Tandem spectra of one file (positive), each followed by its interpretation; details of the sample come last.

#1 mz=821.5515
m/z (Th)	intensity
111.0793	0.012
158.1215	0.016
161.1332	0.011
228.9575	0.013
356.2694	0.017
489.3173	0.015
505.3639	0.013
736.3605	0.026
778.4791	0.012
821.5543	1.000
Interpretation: Best ion formula, uncertain: C48H78NaO9+. A better scan would help confirm this. RT = 6.5 min.
Annotated peaks: 111.0793 = C5H12NaO+; 161.1332 = C12H17+; 821.5543 = precursor
Structure candidates for C48H78O9 [M+Na]+, most likely first: CC(CCC(=O)OC1CCC2(C)C(C1)CC(O)C1C2CC(O)C2(C)C(C(C)CCC(=O)O)CCC12)C1CCC2C3C(O)CC4CC(O)CCC4(C)C3CC(O)C12C 23%; not listed 77%

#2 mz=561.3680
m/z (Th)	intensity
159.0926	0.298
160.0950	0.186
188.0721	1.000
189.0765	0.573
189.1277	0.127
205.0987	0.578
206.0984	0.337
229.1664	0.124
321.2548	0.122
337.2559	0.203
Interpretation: Best ion formula, uncertain: C35H49N2O4+. Class: Steroids and steroid derivatives. RT = 6.5 min.
Annotated peaks: 159.0926 = C10H11N2+; 188.0721 = C11H10NO2+; 189.1277 = C13H17O+; 205.0987 = C11H13N2O2+; 206.0984 = C15H12N+; 321.2548 = C19H33N2O2+; 337.2559 = C24H33O+
Structure candidates for C35H48N2O4 [M+H]+, most likely first: CC(CCC(=O)NC(Cc1c[nH]c2ccccc12)C(=O)O)C1CCC2C3CC=C4CC(O)CCC4(C)C3CCC12C 40%; not listed 60%

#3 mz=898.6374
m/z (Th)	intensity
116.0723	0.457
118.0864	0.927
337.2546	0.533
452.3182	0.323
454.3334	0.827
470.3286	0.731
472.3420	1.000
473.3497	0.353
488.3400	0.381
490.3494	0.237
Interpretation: Low-mass fragments fit 118.0864 C5H12NO2+, 116.0723 C5H10NO2+. No formula scored well. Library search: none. RT = 6.5 min

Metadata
MS platform: maXis
Method: maXis Q-ToF LC-MS/MS
Material: synthetic conjugated bile acid mixture (bile acids CA, CDCA, DCA, HDCA, UDCA, muricholic acids with amino acids)
Run type: standard
Project: Synthetic Conjugated Bile Acid Mixtures qtof
Repository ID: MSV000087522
